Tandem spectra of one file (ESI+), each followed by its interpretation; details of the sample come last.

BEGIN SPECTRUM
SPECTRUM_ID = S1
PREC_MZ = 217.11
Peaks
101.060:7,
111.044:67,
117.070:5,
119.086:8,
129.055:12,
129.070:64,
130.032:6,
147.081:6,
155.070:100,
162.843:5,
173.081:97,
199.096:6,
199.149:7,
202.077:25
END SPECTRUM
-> Unknown. tR 0.1 min.

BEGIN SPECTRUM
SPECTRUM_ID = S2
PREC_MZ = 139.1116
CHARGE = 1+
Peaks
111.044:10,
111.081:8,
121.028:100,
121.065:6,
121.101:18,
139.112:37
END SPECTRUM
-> Low-mass fragments fit 111.081 C7H11O+. tR 0.0 min.

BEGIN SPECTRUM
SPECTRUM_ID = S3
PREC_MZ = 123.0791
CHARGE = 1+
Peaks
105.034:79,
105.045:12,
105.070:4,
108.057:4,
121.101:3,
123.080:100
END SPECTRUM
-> Low-mass fragments fit 105.070 C8H9+. tR 0.1 min.

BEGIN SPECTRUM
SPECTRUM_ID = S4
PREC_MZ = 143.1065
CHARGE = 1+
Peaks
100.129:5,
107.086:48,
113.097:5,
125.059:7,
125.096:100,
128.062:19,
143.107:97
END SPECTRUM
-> Low-mass fragments fit 125.096 C8H13O+. tR 0.0 min.

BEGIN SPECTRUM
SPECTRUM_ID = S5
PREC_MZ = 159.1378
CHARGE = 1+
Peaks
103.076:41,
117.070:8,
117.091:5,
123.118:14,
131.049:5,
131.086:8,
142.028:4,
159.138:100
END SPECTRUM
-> Low-mass fragments fit 117.091 C6H13O2+, 103.076 C5H11O2+. tR 0.0 min.

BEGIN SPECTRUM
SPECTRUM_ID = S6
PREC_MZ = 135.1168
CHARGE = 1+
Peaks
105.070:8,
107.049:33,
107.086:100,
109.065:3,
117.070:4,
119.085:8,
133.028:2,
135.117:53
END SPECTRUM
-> Low-mass fragments fit 119.085 C9H11+, 107.086 C8H11+, 105.070 C8H9+. tR 0.0 min.

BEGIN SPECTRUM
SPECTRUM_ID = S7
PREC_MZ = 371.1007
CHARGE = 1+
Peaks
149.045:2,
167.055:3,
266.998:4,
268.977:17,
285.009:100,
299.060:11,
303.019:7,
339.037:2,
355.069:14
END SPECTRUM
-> Likely siloxane background ion. Estimated probability 0.95. tR 0.1 min.

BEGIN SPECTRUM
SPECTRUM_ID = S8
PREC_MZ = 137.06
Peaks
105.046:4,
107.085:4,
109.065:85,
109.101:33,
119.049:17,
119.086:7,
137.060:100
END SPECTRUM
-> Low-mass fragments fit 109.065 C7H9O+. tR 0.1 min.

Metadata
Organisms in the study include: Homo sapiens, Felis catus
Acquired on: qExactive
Extract: 70% methanol swab extract
Method: C18 reversed phase, positive mode, QExactive, data-dependent MS/MS
Data set: Fermentation Festival Samples GNPS
Repository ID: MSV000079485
